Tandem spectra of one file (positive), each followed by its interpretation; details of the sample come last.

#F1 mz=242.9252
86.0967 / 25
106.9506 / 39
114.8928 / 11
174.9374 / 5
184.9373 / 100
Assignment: Likely inorganic or metal-containing ion. It comes off at 0.4 min. Energy setting: 40.

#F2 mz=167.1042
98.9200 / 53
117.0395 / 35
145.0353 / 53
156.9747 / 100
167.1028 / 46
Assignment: Best ion formula, uncertain: C8H16NaO2+. This ion alone may not settle the call. Some main peaks are unassigned, so the spectrum may be mixed. It comes off at 0.4 min. Energy setting: 40.

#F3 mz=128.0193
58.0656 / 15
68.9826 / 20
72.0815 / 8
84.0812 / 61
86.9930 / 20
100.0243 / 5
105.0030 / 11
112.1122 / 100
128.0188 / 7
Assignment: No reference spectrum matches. Formula: undetermined. It comes off at 0.4 min. Energy setting: 40.

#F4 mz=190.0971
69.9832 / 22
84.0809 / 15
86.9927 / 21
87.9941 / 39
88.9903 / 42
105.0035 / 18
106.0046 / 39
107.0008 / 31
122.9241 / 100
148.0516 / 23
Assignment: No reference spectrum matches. Formula: undetermined. Mass differences fit C3H6 to 148.0516. Small ions: 84.0809 C5H10N+. It comes off at 0.4 min. Energy setting: 40.

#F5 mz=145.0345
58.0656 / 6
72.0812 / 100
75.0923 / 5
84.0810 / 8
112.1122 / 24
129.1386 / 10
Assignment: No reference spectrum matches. Formula: undetermined. It comes off at 0.4 min. Energy setting: 40.

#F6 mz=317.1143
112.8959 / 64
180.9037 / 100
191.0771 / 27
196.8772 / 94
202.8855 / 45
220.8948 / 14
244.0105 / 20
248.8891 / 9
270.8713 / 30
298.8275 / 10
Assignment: The ion is C16H22KO4+. This ion alone may not settle the call. Some main peaks are unassigned, so the spectrum may be mixed. The spectrum may be mixed. It comes off at 0.4 min. Energy setting: 40.

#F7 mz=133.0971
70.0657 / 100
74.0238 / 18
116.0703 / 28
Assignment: The ion is C5H13N2O2+. It comes off at 0.4 min. Energy setting: 40.
Ranked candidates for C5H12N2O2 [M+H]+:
- Ornithine, NCCCC(N)C(=O)O 0.07
- 2,4-diaminopentanoic acid, CC(N)CC(N)C(=O)O 0.06
- something else 0.87
Fragment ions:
- 116.0703 C5H10NO2+
- 74.0238 C2H4NO2+
- 70.0657 C4H8N+

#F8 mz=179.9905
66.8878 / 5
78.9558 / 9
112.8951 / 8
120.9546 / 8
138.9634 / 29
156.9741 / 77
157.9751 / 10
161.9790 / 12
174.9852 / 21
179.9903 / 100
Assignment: Likely inorganic or metal-containing ion. It comes off at 0.4 min. Energy setting: 40.

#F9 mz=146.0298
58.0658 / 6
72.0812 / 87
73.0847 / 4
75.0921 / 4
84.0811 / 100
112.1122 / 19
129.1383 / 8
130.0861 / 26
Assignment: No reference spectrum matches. Formula: undetermined. The spectrum may be mixed. It comes off at 0.4 min. Energy setting: 40.

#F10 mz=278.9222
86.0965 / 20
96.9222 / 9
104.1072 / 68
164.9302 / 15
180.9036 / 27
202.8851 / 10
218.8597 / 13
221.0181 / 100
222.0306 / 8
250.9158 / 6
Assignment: Likely inorganic or metal-containing ion. A better scan would help confirm this. The spectrum may be mixed. It comes off at 0.4 min. Energy setting: 40.

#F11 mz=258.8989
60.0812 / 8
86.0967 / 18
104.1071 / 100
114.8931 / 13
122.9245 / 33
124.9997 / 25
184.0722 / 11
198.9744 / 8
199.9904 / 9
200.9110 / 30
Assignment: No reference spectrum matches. Formula: undetermined. It comes off at 0.4 min. Energy setting: 40.

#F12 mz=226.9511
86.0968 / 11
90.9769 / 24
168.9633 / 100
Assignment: Likely inorganic or metal-containing ion. It comes off at 0.4 min. Energy setting: 40.

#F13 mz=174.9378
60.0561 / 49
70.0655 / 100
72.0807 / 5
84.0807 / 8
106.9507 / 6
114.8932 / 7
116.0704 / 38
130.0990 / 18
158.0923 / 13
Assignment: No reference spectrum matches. Formula: undetermined. The spectrum may be mixed. It comes off at 0.4 min. Energy setting: 40.

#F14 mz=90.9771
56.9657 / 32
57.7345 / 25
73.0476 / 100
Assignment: Likely siloxane background ion. A better scan would help confirm this. It comes off at 0.4 min. Energy setting: 40.

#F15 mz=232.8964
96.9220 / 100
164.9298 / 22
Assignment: Probably not a sample metabolite as such: salt cluster ion, C2O2ClF3Na2K+. It comes off at 0.4 min. Energy setting: 40.

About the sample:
Organism or sample type: Homo sapiens
Acquired on: Thermo Q Exactive HF-X Orbitrap
Sample: genotype: non-targeting control shRNA; method: positive ion mode; material: gastric cancer cells; strain: SNU-668 Erastin-resistant; chromatography: Reversed phase; ACQUITY UPLC HSS T3 (100 x 2.1 mm, 1.8 µm); treatment: Control
Dataset: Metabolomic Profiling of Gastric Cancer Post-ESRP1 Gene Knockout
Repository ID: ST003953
